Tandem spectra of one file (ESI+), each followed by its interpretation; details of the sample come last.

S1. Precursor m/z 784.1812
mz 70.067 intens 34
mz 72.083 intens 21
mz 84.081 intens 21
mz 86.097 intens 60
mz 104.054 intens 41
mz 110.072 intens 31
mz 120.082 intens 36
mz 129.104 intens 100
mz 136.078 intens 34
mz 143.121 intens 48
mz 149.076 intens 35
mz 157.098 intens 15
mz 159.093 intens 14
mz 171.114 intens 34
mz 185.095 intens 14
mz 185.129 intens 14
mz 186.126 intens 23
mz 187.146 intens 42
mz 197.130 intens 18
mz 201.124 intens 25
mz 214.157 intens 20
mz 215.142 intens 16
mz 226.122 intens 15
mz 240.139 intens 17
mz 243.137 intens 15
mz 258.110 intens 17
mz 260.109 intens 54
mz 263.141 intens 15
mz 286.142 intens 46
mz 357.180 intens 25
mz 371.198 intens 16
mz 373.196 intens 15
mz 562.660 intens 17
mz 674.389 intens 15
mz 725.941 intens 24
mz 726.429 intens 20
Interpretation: Small ions: 120.082 C8H10N+, 86.097 C5H12N+, 84.081 C5H10N+. No confident formula. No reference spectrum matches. It comes off at 237 s.

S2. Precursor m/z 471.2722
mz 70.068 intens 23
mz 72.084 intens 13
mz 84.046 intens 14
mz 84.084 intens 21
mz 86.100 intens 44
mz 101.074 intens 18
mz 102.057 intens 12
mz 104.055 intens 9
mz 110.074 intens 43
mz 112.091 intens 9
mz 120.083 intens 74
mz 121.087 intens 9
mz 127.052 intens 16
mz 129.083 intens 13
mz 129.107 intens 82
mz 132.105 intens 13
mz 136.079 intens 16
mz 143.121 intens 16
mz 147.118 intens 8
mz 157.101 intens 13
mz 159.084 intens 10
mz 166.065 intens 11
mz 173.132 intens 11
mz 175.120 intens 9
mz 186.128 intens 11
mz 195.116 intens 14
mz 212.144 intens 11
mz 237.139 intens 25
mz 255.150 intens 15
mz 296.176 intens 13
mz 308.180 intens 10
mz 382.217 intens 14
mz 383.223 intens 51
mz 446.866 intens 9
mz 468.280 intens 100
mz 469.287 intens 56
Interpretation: Small ions: 173.132 C13H17+, 157.101 C12H13+. No confident formula. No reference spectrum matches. It comes off at 196 s.

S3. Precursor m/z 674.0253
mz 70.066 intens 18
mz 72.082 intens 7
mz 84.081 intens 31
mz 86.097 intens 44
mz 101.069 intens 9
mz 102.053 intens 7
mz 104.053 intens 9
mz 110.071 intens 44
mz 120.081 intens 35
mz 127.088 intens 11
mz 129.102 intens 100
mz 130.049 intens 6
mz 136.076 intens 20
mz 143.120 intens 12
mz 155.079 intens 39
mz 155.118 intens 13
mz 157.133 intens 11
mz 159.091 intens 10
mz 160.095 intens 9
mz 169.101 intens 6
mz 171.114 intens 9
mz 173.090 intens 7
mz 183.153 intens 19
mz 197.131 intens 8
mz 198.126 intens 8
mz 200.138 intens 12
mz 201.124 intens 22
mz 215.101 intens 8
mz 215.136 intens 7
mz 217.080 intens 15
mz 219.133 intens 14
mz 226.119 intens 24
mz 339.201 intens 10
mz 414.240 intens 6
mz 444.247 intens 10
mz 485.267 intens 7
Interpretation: Small ions: 169.101 C13H13+, 136.076 C8H10NO+, 120.081 C8H10N+, 86.097 C5H12N+, 84.081 C5H10N+, 70.066 C4H8N+. No confident formula. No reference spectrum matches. It comes off at 224 s.

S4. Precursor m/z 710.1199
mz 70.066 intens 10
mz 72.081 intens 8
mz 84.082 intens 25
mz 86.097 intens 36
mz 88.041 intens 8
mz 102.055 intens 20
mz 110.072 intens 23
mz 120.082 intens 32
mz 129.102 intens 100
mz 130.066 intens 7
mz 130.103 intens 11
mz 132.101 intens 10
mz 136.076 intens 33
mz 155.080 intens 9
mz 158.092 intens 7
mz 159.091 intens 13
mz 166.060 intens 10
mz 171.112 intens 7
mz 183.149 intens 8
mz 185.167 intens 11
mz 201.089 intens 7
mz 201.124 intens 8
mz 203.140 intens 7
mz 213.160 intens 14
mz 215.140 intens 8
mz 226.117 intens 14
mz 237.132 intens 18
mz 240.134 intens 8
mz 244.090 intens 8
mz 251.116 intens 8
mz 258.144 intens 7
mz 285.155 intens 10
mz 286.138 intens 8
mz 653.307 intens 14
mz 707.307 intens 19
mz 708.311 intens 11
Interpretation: Small ions: 130.066 C9H8N+, 120.082 C8H10N+, 102.055 C4H8NO2+, 86.097 C5H12N+, 84.082 C5H10N+, 72.081 C4H10N+, 70.066 C4H8N+. No confident formula. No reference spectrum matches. It comes off at 227 s.

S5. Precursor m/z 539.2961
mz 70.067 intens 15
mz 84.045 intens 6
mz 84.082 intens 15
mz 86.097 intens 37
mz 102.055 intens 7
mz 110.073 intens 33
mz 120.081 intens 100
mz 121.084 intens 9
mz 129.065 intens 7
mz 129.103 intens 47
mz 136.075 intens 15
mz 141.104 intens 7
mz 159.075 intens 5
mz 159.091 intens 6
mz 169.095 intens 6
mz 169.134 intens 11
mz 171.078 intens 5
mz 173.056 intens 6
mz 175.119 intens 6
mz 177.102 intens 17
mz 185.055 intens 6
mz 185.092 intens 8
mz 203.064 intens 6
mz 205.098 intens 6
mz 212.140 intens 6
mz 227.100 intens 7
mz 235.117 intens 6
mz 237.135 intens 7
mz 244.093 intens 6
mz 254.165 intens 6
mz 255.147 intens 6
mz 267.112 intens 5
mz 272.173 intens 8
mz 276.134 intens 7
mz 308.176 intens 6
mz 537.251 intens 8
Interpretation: Small ions: 129.103 C6H13N2O+, 129.065 C5H9N2O2+, 120.081 C8H10N+, 102.055 C4H8NO2+, 86.097 C5H12N+, 84.082 C5H10N+, 84.045 C4H6NO+. No confident formula. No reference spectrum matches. It comes off at 209 s.

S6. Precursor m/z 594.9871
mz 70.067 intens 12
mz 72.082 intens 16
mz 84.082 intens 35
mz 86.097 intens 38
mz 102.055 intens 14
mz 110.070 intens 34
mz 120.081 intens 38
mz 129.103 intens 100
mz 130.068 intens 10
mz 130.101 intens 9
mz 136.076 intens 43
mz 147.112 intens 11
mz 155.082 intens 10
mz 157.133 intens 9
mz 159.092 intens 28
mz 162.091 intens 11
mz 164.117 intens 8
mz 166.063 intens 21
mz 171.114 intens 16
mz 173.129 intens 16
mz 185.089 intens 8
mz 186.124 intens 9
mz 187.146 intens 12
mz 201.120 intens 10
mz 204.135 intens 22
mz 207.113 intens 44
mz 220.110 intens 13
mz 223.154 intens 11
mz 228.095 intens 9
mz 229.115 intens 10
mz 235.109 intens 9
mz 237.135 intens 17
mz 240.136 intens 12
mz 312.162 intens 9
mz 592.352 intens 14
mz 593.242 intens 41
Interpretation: Small ions: 147.112 C6H15N2O2+, 129.103 C6H13N2O+, 120.081 C8H10N+, 102.055 C4H8NO2+, 86.097 C5H12N+, 72.082 C4H10N+. No confident formula. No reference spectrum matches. It comes off at 208 s.

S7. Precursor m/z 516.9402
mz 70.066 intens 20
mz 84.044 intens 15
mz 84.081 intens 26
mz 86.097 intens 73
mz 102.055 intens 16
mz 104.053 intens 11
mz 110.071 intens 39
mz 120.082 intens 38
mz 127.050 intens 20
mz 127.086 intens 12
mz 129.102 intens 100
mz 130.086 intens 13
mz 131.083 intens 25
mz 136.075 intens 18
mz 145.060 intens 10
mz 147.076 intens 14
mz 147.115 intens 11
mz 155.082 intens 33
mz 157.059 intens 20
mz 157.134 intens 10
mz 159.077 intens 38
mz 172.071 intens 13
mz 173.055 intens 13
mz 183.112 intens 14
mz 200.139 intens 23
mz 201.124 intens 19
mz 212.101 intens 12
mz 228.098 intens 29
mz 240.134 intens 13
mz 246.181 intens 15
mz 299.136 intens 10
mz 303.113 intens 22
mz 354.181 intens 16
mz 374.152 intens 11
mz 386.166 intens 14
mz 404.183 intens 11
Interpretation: Small ions: 173.055 C6H9N2O4+, 172.071 C6H10N3O3+, 157.134 C8H17N2O+, 147.076 C5H11N2O3+, 145.060 C5H9N2O3+, 127.050 C5H7N2O2+, 120.082 C8H10N+, 110.071 C5H8N3+, 102.055 C4H8NO2+, 86.097 C5H12N+, 84.081 C5H10N+, 70.066 C4H8N+. No confident formula. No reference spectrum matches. It comes off at 187 s.

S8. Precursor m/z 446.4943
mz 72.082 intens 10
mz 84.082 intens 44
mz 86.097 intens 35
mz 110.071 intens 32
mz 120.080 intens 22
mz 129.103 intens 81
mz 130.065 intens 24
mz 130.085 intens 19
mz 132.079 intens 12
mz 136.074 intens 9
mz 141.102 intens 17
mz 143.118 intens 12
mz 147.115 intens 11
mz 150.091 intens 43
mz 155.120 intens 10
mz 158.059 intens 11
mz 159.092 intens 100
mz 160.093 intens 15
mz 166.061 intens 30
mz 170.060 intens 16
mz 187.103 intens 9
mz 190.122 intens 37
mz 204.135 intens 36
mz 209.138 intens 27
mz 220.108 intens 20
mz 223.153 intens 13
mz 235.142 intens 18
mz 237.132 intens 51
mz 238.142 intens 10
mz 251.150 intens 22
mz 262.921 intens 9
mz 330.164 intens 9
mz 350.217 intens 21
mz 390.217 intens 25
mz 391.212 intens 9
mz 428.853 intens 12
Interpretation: Small ions: 159.092 C10H11N2+, 130.065 C9H8N+, 120.080 C8H10N+, 110.071 C5H8N3+, 86.097 C5H12N+, 84.082 C5H10N+. No confident formula. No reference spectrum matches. It comes off at 207 s.

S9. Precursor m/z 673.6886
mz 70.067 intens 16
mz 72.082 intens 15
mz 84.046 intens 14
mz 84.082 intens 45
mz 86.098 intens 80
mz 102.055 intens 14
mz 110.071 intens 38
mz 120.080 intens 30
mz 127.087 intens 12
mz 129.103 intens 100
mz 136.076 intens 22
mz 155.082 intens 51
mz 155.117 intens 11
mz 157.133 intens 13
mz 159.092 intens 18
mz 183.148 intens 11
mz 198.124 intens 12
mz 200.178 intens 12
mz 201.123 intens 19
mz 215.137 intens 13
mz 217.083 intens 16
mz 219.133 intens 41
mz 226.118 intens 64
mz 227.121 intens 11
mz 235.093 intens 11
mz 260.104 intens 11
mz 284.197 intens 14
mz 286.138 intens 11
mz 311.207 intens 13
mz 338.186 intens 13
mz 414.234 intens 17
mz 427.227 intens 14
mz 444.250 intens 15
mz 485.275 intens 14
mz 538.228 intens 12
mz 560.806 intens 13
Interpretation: Small ions: 110.071 C5H8N3+, 102.055 C4H8NO2+, 86.098 C5H12N+, 72.082 C4H10N+. No confident formula. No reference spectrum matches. It comes off at 222 s.

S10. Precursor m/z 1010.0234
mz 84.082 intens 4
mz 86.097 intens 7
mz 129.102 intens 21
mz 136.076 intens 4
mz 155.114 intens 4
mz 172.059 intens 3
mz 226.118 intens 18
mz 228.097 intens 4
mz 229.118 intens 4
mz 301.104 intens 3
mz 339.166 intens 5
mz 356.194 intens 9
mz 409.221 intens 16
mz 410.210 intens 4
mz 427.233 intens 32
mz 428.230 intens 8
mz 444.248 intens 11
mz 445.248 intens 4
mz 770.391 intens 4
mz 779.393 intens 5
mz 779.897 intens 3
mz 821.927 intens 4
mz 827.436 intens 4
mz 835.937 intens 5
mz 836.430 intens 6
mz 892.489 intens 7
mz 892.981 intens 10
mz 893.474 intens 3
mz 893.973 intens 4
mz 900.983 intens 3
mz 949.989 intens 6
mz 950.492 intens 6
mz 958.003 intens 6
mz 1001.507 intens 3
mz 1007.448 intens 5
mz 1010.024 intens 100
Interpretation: Small ions: 136.076 C8H10NO+, 86.097 C5H12N+, 84.082 C5H10N+. No confident formula. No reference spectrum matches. It comes off at 223 s.

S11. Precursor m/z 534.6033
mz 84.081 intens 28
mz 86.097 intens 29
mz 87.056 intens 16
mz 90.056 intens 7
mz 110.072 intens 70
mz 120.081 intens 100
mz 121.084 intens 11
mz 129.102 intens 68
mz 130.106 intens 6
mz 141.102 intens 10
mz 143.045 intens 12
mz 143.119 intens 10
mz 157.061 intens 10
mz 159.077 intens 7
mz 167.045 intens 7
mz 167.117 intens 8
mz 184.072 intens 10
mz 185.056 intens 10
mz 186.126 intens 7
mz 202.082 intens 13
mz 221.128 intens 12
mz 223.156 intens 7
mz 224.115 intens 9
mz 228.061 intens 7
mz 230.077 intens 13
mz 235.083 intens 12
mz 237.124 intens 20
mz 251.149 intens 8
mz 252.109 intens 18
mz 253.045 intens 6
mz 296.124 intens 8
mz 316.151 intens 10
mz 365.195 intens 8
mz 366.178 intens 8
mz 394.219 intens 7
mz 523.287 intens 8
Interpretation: Small ions: 120.081 C8H10N+, 90.056 C3H8NO2+, 87.056 C3H7N2O+, 86.097 C5H12N+, 84.081 C5H10N+. No confident formula. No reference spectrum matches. It comes off at 201 s.

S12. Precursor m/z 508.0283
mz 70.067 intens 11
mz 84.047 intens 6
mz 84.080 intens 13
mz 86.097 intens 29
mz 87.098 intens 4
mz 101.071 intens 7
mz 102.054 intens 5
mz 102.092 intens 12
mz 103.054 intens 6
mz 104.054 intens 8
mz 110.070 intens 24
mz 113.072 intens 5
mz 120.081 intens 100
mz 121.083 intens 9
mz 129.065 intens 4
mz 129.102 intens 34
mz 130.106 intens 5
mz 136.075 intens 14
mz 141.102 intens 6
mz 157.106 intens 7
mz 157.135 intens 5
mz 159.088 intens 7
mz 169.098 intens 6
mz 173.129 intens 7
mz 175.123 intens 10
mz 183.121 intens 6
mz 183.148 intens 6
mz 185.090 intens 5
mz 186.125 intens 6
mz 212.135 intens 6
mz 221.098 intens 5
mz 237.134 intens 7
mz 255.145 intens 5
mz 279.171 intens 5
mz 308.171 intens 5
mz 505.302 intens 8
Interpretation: Small ions: 120.081 C8H10N+, 103.054 C8H7+, 101.071 C4H9N2O+, 86.097 C5H12N+, 84.080 C5H10N+. No confident formula. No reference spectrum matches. It comes off at 205 s.

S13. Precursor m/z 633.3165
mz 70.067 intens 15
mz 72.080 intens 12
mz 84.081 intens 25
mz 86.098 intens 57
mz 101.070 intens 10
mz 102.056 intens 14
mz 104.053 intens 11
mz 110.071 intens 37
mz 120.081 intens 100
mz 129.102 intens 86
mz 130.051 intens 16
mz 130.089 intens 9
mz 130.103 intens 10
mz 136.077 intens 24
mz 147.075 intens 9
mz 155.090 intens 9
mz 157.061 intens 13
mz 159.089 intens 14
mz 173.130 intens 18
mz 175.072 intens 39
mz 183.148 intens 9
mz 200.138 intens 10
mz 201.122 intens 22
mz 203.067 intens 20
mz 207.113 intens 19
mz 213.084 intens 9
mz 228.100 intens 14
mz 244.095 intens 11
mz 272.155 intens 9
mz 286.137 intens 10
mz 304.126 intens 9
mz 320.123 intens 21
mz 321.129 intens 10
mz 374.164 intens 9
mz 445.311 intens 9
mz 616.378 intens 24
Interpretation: Small ions: 136.077 C8H10NO+, 130.051 C5H8NO3+, 120.081 C8H10N+, 110.071 C5H8N3+, 102.056 C4H8NO2+, 101.070 C4H9N2O+, 84.081 C5H10N+, 72.080 C4H10N+. No confident formula. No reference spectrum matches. It comes off at 211 s.

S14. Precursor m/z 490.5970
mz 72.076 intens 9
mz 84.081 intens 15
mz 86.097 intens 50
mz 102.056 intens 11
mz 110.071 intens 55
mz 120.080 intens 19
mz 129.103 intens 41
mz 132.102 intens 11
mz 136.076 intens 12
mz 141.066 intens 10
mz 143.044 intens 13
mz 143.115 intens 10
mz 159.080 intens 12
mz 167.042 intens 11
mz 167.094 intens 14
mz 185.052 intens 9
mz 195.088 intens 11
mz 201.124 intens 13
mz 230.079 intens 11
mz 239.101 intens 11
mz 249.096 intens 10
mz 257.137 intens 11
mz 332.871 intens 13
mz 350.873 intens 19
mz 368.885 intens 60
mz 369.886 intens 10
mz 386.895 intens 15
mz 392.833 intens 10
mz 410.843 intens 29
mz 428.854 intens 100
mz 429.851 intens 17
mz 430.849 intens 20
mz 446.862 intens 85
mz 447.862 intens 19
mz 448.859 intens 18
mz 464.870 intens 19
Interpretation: Small ions: 143.044 C5H7N2O3+, 141.066 C6H9N2O2+, 129.103 C6H13N2O+, 102.056 C4H8NO2+, 86.097 C5H12N+, 84.081 C5H10N+. No confident formula. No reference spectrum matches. It comes off at 212 s.

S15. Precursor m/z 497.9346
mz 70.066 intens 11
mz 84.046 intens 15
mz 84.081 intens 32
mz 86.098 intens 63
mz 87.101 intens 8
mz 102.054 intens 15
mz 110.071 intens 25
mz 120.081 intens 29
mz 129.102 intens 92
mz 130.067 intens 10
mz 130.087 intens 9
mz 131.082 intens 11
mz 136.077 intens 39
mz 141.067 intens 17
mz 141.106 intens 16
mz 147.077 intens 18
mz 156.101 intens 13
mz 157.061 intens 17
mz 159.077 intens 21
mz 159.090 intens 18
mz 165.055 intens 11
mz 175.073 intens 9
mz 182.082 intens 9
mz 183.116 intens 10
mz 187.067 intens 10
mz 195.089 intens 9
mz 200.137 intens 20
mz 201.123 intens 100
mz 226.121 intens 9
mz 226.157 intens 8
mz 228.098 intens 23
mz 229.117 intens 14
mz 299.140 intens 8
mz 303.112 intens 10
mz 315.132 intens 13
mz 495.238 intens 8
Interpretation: Small ions: 157.061 C6H9N2O3+, 136.077 C8H10NO+, 131.082 C5H11N2O2+, 120.081 C8H10N+, 110.071 C5H8N3+, 86.098 C5H12N+, 84.081 C5H10N+. No confident formula. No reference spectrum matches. It comes off at 189 s.

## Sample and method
Source: Mus musculus
Acquired on: impact
Preparation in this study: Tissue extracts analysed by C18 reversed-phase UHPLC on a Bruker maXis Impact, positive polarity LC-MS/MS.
Method: C18 RP-UHPLC positive maXis Impact
Material: vagina
Treatment: GBS colonization
Keywords: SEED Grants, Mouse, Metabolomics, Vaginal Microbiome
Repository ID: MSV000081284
